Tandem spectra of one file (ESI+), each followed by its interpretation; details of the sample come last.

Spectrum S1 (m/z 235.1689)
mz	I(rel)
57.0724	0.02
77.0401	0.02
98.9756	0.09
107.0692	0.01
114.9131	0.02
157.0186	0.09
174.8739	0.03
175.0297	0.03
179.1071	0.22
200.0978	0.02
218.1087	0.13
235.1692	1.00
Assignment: Ion C15H23O2+, likely [M+H]+ of C15H22O2; structure open. Observed at 18.1 min.

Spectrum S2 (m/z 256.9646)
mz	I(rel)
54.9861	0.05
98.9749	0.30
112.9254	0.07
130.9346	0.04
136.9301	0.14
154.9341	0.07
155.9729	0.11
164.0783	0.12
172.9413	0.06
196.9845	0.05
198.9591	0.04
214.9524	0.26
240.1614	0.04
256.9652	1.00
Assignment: Likely inorganic or metal-containing ion. (p = 0.65). Observed at 18.1 min.

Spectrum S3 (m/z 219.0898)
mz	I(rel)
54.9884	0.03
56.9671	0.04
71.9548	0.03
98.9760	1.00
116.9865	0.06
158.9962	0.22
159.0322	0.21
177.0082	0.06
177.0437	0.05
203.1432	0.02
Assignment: Likely metal adduct ion. (p = 0.71). Observed at 18.4 min.

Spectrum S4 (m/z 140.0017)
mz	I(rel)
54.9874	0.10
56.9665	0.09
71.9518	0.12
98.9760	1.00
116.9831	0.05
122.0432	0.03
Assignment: Likely inorganic or metal-containing ion. (p = 0.80). Observed at 18.4 min.

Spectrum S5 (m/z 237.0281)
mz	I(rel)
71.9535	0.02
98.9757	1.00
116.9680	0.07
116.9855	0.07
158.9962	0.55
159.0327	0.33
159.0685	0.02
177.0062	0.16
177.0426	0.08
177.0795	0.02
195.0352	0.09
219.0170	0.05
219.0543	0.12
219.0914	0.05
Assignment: Likely metal adduct ion. (p = 0.54). Observed at 18.3 min.

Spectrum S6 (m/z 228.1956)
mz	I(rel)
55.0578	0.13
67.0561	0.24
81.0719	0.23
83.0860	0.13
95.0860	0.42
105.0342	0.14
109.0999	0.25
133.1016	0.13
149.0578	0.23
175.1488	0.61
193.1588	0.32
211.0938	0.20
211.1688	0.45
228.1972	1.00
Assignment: Neutral losses: NH3 to 211.1688, H2O + NH3 to 193.1588. Tentative formulas, best first: C13H26NO2+ (score 0.84, explains 47%). The first would be C13H25NO2 as [M+H]+. If C13H26NO2+: assigned ions: 211.1688 C13H23O2+, 193.1588 C13H21O+, 175.1488 C13H19+, 133.1016 C10H13+, 95.0860 C7H11+, 83.0860 C6H11+. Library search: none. Observed at 17.9 min.

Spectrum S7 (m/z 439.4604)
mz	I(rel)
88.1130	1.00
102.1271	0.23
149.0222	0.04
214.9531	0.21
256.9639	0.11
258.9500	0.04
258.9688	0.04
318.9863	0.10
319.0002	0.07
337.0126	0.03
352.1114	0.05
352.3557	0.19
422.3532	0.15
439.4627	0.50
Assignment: Small ions: 102.1271 C6H16N+, 88.1130 C5H14N+. Tentative formulas, best first: C28H59N2O+ (score 0.09, explains 38%). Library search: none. Observed at 17.0 min.

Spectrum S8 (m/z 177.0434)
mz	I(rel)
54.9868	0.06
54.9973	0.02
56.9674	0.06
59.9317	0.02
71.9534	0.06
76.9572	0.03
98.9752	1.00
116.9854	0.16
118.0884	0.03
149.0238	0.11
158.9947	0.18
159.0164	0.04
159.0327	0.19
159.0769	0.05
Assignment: Likely metal adduct ion. (p = 0.84). Observed at 18.2 min.

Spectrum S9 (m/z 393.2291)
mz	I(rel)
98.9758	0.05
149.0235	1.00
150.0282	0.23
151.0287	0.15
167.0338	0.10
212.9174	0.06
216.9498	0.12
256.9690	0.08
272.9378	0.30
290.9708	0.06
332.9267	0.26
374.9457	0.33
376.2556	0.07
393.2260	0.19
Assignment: Ion C22H33O6+, likely [M+H]+ of C22H32O6; structure open. Observed at 18.5 min.

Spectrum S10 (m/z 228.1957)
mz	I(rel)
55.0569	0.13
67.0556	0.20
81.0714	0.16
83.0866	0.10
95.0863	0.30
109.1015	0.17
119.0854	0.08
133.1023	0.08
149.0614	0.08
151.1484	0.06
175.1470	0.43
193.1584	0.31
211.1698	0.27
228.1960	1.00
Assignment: Composition C13H26NO2+; not identified further. Likely class: Fatty Acyls. (p = 1.00). Observed at 18.4 min.
Fragment ions: m/z 95.0863 C7H11+; m/z 109.1015 C8H13+; m/z 119.0854 C9H11+; m/z 133.1023 C10H13+ (C3H13NO2 lost); m/z 151.1484 C11H19+ (C2H7NO2 lost); m/z 193.1584 C13H21O+ (H2O + NH3 lost); m/z 211.1698 C13H23O2+ (NH3 lost); m/z 228.1960 C13H26NO2+ (precursor)

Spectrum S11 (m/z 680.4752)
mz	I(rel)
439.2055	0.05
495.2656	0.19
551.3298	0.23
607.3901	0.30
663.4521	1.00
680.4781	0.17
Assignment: [M+NH4]+ of C42H63O4P; probably Tris(2,4-di-tert-butylphenyl)phosphate, CC(C)(C)c1ccc(OP(=O)(Oc2ccc(C(C)(C)C)cc2C(C)(C)C)Oc2ccc(C(C)(C)C)cc2C(C)(C)C)c(C(C)(C)C)c1 or a near isomer. Likely class: Organic phosphoric acids and derivatives. (p = 0.78). Observed at 15.4 min.
Chance of each structure for C42H63O4P [M+NH4]+: Tris(2,4-di-tert-butylphenyl)phosphate, CC(C)(C)c1ccc(OP(=O)(Oc2ccc(C(C)(C)C)cc2C(C)(C)C)Oc2ccc(C(C)(C)C)cc2C(C)(C)C)c(C(C)(C)C)c1: 0.36; tris(3,5-ditert-butylphenyl) phosphate, CC(C)(C)c1cc(OP(=O)(Oc2cc(C(C)(C)C)cc(C(C)(C)C)c2)Oc2cc(C(C)(C)C)cc(C(C)(C)C)c2)cc(C(C)(C)C)c1: 0.04; other: 0.60
Fragment ions: m/z 439.2055 C26H32O4P+; m/z 495.2656 C30H40O4P+; m/z 551.3298 C34H48O4P+; m/z 607.3901 C38H56O4P+ (C4H11N lost); m/z 663.4521 C42H64O4P+ (NH3 lost); m/z 680.4781 C42H67NO4P+ (precursor)

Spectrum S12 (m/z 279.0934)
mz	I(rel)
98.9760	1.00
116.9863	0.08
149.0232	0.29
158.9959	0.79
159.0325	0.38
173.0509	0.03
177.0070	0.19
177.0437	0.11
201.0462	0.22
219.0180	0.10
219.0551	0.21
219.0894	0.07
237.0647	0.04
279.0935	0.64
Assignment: Composition C18H16OP+; not identified further. Some main peaks are unassigned, so the spectrum may be mixed. Observed at 18.1 min.

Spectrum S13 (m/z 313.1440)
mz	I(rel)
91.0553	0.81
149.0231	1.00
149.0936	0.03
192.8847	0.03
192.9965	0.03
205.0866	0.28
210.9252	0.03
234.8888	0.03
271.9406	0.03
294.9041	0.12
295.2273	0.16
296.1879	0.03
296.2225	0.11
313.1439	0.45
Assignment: [M+H]+ of C19H20O4; probably Benzyl butyl phthalate, CCCCOC(=O)c1ccccc1C(=O)OCc1ccccc1 or a near isomer. This scan alone may not settle the call. (p = 0.82). Observed at 18.2 min.
Chance of each structure for C19H20O4 [M+H]+: Benzyl butyl phthalate, CCCCOC(=O)c1ccccc1C(=O)OCc1ccccc1: 0.82; other: 0.18
Fragment ions: m/z 91.0553 C7H7+; m/z 149.0231 C8H5O3+; m/z 205.0866 C12H13O3+; m/z 313.1439 C19H21O4+ (precursor)

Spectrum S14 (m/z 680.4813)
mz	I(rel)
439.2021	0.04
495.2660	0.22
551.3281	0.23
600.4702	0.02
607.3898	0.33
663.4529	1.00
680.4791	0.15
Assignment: [M+NH4]+ of C42H63O4P; probably Tris(2,4-di-tert-butylphenyl)phosphate, CC(C)(C)c1ccc(OP(=O)(Oc2ccc(C(C)(C)C)cc2C(C)(C)C)Oc2ccc(C(C)(C)C)cc2C(C)(C)C)c(C(C)(C)C)c1 or a near isomer. Likely class: Organic phosphoric acids and derivatives. (p = 0.78). Observed at 16.0 min.
Chance of each structure for C42H63O4P [M+NH4]+: Tris(2,4-di-tert-butylphenyl)phosphate, CC(C)(C)c1ccc(OP(=O)(Oc2ccc(C(C)(C)C)cc2C(C)(C)C)Oc2ccc(C(C)(C)C)cc2C(C)(C)C)c(C(C)(C)C)c1: 0.36; tris(3,5-ditert-butylphenyl) phosphate, CC(C)(C)c1cc(OP(=O)(Oc2cc(C(C)(C)C)cc(C(C)(C)C)c2)Oc2cc(C(C)(C)C)cc(C(C)(C)C)c2)cc(C(C)(C)C)c1: 0.04; other: 0.60
Fragment ions: m/z 495.2660 C30H40O4P+; m/z 551.3281 C34H48O4P+; m/z 607.3898 C38H56O4P+ (C4H11N lost); m/z 663.4529 C42H64O4P+ (NH3 lost); m/z 680.4791 C42H67NO4P+ (precursor)

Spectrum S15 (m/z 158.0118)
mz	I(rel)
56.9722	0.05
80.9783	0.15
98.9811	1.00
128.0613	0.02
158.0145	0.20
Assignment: Likely inorganic or metal-containing ion. This scan alone may not settle the call. (p = 0.69). Observed at 18.1 min.

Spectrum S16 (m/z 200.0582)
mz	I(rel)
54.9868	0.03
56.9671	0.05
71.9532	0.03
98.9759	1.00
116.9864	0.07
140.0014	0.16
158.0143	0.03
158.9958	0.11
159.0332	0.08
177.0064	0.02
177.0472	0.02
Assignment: Reads as calcium adduct ion (CaC7H14NO3+). (p = 0.58). Observed at 18.0 min.

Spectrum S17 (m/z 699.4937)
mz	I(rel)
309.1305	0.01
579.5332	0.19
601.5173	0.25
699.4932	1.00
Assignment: Likely the lipid PA 34:0 (C37H73O8P, [M+Na]+). This ion alone may not settle the call. (p = 0.75). Observed at 13.9 min.
Fragment ions: m/z 579.5332 C35H72NaO4+; m/z 601.5173 C37H70NaO4+ (H3PO4 lost); m/z 699.4932 C37H73NaO8P+ (precursor)

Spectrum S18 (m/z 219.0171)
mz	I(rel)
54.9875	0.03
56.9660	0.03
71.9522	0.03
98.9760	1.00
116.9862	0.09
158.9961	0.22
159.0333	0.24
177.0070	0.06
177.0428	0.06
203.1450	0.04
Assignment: Likely metal adduct ion. (p = 0.66). Observed at 18.0 min.

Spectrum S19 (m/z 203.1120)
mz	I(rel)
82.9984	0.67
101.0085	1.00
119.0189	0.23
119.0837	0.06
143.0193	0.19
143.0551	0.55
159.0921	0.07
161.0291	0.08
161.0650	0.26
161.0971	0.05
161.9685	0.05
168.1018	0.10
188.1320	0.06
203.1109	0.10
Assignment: Neutral losses: C3H6 to 161.0650. Formula: undetermined. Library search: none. Observed at 18.0 min.

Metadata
Sample metadata: run type: standard; method: reversed phase LC-QTOF; material: lipid standards
Title: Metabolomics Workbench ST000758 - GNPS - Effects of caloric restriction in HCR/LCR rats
